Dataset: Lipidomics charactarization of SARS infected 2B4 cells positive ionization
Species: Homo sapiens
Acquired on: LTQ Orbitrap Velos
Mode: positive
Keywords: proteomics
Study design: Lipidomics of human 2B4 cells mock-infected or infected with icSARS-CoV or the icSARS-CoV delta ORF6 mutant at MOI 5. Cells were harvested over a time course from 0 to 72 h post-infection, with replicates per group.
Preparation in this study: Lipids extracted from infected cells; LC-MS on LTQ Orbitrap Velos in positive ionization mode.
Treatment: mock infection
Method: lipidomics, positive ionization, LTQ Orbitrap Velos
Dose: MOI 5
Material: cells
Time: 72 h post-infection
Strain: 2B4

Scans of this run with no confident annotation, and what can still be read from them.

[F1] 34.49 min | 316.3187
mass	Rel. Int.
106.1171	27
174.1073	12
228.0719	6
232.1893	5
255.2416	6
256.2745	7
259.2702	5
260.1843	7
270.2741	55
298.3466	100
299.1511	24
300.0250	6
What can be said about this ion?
Ion formula probably C19H42NO2+.

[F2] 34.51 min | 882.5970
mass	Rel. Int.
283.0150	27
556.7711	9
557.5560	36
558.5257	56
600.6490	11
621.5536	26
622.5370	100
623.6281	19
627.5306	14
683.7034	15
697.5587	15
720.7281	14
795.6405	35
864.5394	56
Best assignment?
Ion formula probably C52H85NO8P+. A better scan would help confirm this.

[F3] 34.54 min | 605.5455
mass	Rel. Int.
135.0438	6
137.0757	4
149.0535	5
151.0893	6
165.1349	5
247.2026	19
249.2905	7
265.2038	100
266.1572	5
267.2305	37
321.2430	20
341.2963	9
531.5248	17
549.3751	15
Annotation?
Composition C39H73O4+; not identified further. A better scan would help confirm this.

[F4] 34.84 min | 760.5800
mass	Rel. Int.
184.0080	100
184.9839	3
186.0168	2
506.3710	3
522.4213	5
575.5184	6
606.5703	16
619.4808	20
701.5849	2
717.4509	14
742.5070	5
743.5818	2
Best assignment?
Ion formula probably C42H83NO8P+. A better scan would help confirm this.

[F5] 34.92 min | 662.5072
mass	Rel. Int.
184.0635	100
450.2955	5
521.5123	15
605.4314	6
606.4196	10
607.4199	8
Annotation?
Ion formula probably C36H73NO7P+. A better scan would help confirm this.
Fragment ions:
- 450.2955 C22H45NO6P+

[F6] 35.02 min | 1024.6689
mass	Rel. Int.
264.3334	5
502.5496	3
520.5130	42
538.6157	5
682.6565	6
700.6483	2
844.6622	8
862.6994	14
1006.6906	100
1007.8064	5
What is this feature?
Ion formula probably C52H98NO18+. A better scan would help confirm this. Much of the strong signal is not assigned to this ion.

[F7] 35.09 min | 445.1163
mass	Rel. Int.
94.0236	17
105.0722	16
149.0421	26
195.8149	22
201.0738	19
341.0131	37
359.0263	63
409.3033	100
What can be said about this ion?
Reads as siloxane background ion.

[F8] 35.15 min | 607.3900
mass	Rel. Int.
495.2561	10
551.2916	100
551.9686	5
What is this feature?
Ion formula probably C38H56O4P+. A better scan would help confirm this. Much of the strong signal is not assigned to this ion.
